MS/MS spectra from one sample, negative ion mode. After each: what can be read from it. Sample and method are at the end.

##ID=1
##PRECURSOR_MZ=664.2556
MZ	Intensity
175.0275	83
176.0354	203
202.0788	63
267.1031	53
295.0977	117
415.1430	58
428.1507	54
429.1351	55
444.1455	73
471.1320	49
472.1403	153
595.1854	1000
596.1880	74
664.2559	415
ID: Tentative formulas, best first: C39H38NO9- 0.71. Top candidate: [M-H]- of C39H39NO9. Assuming C39H38NO9-: fragments: 472.1403 C27H22NO7-, 444.1455 C26H22NO6-, 429.1351 C26H21O6-, 428.1507 C26H22NO5-, 295.0977 C18H15O4-, 267.1031 C17H15O3-, 176.0354 C9H6NO3-. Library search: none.

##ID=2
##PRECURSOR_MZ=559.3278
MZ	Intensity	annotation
202.0788	104
235.1703	238	C15H23O2-
279.1601	1000	C16H23O4-
ID: Ion formula C32H47O8-; adduct and structure open.

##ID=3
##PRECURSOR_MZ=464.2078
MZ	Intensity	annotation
175.0765	392	C11H11O2-
176.0353	128	C9H6NO3-
190.0511	101	C10H8NO3-
202.0788	167
218.0462	74	C11H8NO4-
220.0614	126	C11H10NO4-
253.0500	99	C15H9O4-
265.0498	107	C16H9O4-
308.1043	178
348.1240	167	C21H18NO4-
352.1188	156	C20H18NO5-
365.1263	160	C21H19NO5-•
395.1374	627	C22H21NO6-•
464.2079	1000	precursor
ID: Likely formula C27H31NO6 ([M-H]-, ion C27H30NO6-).

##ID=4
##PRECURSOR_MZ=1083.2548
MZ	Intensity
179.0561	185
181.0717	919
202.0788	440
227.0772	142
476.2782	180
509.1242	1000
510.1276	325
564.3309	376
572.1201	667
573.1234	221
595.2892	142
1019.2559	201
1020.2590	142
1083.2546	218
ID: No confident formula. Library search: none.

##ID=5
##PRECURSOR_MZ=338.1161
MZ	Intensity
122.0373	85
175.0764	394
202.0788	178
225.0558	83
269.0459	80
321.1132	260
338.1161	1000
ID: Tentative formulas, best first: C16H21NO5P- 0.83. Top candidate: [M-H]- of C16H22NO5P. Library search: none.

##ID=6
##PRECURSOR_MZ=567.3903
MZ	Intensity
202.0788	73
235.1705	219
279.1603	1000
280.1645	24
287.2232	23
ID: Tentative formulas, best first: C32H55O8- 0.87. Assuming C32H55O8-: fragments: 279.1603 C16H23O4-, 235.1705 C15H23O2-. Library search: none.

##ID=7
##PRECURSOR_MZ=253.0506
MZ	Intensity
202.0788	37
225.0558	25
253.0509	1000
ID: Likely formula C15H10O4 ([M-H]-, ion C15H9O4-).

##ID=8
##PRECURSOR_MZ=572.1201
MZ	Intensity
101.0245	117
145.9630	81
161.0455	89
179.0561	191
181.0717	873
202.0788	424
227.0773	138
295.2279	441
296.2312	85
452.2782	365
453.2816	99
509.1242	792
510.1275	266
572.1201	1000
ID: By mass alone: 161.0455 C6H9O5-, 101.0245 C4H5O3-. No confident formula. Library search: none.
